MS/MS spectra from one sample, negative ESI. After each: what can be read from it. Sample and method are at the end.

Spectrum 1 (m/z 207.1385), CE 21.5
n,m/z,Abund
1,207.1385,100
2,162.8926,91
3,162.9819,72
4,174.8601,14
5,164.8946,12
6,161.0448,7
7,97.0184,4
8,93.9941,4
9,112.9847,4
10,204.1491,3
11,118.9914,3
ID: Reads as inorganic or metal-containing ion. The spectrum may be mixed. It comes off at 18.0 min.

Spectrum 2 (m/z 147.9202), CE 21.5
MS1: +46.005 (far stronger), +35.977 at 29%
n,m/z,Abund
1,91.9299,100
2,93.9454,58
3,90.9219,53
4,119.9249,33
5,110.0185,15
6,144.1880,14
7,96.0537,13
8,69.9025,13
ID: Reads as inorganic or metal-containing ion. It comes off at 17.7 min.

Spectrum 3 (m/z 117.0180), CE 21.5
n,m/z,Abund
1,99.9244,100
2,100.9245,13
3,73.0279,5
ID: Reads as inorganic or metal-containing ion. This scan alone may not settle the call. The spectrum may be mixed. It comes off at 17.8 min.

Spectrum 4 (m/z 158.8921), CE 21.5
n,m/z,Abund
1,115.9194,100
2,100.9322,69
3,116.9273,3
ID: Reads as inorganic or metal-containing ion. The spectrum may be mixed. It comes off at 17.9 min.

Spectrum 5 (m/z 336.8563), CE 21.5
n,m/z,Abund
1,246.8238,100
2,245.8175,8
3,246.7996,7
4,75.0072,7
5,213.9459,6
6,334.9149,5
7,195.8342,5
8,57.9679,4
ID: Reads as inorganic or metal-containing ion. This scan alone may not settle the call. It comes off at 17.8 min.

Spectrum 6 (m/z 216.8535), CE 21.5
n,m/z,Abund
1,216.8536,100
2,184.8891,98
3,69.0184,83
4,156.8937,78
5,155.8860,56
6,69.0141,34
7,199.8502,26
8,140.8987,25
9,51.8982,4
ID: Reads as inorganic or metal-containing ion. The spectrum may be mixed. It comes off at 18.0 min.

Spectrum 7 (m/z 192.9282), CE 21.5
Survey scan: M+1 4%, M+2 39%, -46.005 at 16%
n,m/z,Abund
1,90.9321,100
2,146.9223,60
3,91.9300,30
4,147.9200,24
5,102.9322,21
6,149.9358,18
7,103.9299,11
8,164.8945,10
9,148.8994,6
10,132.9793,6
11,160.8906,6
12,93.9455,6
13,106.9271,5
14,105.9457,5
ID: Reads as inorganic or metal-containing ion. It comes off at 17.8 min.

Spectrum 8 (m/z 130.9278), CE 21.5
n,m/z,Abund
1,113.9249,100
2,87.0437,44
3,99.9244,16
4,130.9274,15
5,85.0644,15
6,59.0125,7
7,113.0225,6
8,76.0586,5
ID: Reads as inorganic or metal-containing ion. The spectrum may be mixed. It comes off at 17.9 min.

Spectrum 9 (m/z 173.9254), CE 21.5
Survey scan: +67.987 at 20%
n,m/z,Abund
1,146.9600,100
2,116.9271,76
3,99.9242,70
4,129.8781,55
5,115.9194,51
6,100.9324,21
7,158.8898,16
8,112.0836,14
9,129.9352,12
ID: Reads as inorganic or metal-containing ion. It comes off at 18.0 min.

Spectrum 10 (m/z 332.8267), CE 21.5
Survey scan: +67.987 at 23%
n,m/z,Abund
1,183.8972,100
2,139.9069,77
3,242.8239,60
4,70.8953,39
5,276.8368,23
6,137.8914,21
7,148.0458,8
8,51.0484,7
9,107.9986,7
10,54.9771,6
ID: Reads as inorganic or metal-containing ion. It comes off at 17.9 min.

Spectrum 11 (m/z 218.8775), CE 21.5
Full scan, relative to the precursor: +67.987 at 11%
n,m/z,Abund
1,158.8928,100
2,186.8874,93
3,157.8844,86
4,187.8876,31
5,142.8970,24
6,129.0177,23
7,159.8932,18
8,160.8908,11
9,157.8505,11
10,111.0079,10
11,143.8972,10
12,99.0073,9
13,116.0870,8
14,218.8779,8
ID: Reads as inorganic or metal-containing ion. It comes off at 17.9 min.

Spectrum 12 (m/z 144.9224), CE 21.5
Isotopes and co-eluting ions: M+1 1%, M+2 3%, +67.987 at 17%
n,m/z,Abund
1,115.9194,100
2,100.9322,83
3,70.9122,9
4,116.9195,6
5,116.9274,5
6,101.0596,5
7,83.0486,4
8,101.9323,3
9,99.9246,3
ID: Reads as inorganic or metal-containing ion. It comes off at 17.7 min.

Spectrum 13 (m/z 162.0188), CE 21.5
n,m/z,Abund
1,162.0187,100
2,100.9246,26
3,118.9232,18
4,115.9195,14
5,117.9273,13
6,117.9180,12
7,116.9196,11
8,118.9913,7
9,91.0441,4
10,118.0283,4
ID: Reads as inorganic or metal-containing ion. The spectrum may be mixed. It comes off at 17.7 min.

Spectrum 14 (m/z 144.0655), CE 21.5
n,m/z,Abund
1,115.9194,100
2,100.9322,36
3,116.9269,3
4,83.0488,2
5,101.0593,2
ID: Reads as inorganic or metal-containing ion. It comes off at 17.7 min.

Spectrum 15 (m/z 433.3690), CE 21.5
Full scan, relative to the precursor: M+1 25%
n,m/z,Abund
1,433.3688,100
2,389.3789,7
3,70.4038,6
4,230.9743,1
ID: Ion formula C28H49O3-; adduct and structure open. This scan alone may not settle the call. It comes off at 17.7 min.
Annotated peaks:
389.3789 C27H49O-
433.3688 precursor

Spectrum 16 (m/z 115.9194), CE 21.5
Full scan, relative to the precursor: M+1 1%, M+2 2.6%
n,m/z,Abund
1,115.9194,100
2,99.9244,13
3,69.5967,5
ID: Reads as inorganic or metal-containing ion. This scan alone may not settle the call. It comes off at 18.0 min.

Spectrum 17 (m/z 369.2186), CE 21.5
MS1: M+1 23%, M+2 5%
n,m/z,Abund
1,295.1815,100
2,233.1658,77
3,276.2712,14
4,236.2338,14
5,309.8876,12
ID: Ion formula probably C22H29N2O3-. It comes off at 17.8 min.
Annotated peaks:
233.1658 C14H21N2O-
295.1815 C19H23N2O-

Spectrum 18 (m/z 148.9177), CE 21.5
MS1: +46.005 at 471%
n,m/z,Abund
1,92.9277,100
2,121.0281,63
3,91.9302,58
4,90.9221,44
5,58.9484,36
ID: Reads as inorganic or metal-containing ion. It comes off at 17.8 min.

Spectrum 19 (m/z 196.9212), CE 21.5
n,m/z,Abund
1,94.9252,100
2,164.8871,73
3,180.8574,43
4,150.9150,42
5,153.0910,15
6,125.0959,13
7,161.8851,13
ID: Reads as inorganic or metal-containing ion. The spectrum may be mixed. It comes off at 18.0 min.

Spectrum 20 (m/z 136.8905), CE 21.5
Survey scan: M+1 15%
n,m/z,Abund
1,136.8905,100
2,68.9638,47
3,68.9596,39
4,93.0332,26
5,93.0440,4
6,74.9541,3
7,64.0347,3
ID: Reads as inorganic or metal-containing ion. This scan alone may not settle the call. It comes off at 17.7 min.

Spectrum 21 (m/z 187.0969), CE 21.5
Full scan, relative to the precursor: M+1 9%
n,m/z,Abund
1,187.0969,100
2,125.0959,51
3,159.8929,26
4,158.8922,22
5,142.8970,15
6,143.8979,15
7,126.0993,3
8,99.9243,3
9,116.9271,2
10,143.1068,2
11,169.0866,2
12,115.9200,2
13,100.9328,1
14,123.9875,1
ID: Reads as inorganic or metal-containing ion. This scan alone may not settle the call. It comes off at 17.9 min.

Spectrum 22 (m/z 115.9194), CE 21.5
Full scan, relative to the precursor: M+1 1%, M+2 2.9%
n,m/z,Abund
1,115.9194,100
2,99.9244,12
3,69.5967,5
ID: Reads as inorganic or metal-containing ion. This scan alone may not settle the call. It comes off at 17.8 min.

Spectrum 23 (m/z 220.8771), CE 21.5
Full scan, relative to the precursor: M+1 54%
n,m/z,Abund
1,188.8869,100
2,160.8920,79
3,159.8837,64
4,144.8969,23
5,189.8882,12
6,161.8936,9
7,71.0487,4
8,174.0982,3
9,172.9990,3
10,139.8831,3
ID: Reads as inorganic or metal-containing ion. It comes off at 17.7 min.

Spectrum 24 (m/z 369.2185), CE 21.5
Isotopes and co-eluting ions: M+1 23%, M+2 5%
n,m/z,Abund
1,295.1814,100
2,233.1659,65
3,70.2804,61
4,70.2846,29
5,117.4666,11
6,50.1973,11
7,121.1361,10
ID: Ion formula probably C22H29N2O3-. It comes off at 18.0 min.
Annotated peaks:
233.1659 C14H21N2O-
295.1814 C19H23N2O-

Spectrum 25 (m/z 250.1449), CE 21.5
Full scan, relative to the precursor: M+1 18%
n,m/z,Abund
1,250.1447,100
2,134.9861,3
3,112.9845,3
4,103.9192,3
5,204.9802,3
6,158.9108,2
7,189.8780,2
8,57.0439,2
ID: Reads as inorganic or metal-containing ion. It comes off at 18.0 min.

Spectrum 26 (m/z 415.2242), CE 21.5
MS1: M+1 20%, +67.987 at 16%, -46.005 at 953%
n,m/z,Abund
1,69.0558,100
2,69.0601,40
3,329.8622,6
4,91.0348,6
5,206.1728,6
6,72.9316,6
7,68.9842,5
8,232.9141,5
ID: Ion formula probably C23H31N2O5-. Another ion of the same compound would help confirm this. It comes off at 17.8 min.

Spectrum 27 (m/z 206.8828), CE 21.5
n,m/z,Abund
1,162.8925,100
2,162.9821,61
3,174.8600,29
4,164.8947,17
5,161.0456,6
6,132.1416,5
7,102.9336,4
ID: Reads as inorganic or metal-containing ion. The spectrum may be mixed. It comes off at 17.7 min.

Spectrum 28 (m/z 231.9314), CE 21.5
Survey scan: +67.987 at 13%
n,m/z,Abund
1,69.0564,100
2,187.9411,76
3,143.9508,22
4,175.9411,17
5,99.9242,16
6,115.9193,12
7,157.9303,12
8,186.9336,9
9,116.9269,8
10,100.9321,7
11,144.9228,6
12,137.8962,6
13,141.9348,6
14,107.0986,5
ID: Reads as inorganic or metal-containing ion. It comes off at 18.0 min.

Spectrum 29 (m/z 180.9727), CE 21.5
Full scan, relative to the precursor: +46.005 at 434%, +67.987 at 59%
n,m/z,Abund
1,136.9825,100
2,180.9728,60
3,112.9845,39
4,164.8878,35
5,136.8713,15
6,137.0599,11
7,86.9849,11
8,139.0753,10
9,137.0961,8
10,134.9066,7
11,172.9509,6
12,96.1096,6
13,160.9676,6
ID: Reads as inorganic or metal-containing ion. It comes off at 17.9 min.

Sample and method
Species: Solanum lycopersicum
Instrument: Thermo Q Exactive Plus Orbitrap
Preparation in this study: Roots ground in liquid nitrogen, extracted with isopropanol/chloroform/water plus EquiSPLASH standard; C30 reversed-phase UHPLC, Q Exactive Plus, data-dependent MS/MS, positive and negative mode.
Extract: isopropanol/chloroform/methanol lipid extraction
Method: C30 reversed phase, negative mode
Material: roots
Strain: Moneymaker
Treatment: hypoxia (48 h waterlogging)
Title: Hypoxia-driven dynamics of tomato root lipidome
